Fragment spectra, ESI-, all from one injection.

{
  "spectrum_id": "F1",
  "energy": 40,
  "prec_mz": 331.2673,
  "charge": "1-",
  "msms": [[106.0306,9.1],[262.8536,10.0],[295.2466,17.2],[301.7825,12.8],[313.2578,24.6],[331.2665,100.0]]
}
Best ion formula, uncertain: C19H39O2S-. This scan alone may not settle the call. (p = 0.84). tR 167 s.
Fragment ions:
- 331.2665 C19H39O2S- precursor
- 313.2578 C19H37OS- loss of H2O
- 295.2466 C19H35S- loss of 2 H2O

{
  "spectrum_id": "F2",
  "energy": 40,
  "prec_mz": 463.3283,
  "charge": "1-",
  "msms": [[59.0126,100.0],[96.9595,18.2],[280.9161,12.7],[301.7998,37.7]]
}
Best ion formula, uncertain: C24H47O8-. This scan alone may not settle the call. tR 169 s.

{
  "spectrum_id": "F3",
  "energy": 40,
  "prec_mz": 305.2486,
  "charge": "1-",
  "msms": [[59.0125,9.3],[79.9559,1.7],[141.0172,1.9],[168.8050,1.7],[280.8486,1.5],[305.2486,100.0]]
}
The ion is C20H33O2-. This scan alone may not settle the call. tR 168 s.

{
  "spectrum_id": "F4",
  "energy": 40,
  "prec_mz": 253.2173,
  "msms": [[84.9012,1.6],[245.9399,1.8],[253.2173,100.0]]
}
Best ion formula, uncertain: C16H29O2-. This scan alone may not settle the call. tR 167 s.

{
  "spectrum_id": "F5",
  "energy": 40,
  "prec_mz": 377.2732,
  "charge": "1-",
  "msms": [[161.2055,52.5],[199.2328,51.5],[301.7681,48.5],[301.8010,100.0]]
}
Best ion formula, uncertain: C20H41O4S-. This ion alone may not settle the call. Much of the strong signal is not assigned to this ion. tR 167 s.

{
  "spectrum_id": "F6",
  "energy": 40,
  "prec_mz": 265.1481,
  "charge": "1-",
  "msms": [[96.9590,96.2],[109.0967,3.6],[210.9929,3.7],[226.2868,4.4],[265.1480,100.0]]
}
The ion is C12H25O4S-. This scan alone may not settle the call. tR 168 s.

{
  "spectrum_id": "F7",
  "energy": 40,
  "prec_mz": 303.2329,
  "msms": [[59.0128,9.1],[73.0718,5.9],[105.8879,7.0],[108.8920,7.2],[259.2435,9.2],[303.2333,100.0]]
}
Best ion formula, uncertain: C20H31O2-. This scan alone may not settle the call. tR 168 s.

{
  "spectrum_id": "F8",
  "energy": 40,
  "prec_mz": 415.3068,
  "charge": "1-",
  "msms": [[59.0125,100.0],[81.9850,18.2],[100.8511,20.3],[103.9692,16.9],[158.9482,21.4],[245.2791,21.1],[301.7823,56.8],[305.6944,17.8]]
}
Best ion formula, uncertain: C23H43O6-. This scan alone may not settle the call. Much of the strong signal is not assigned to this ion. tR 168 s.

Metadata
Species: Homo sapiens
Mass spectrometer: Thermo Q Exactive HF hybrid Orbitrap
Run details: time: 4 days; material: A549 cells; treatment: mock infection (DMEM only); strain: A549
Study: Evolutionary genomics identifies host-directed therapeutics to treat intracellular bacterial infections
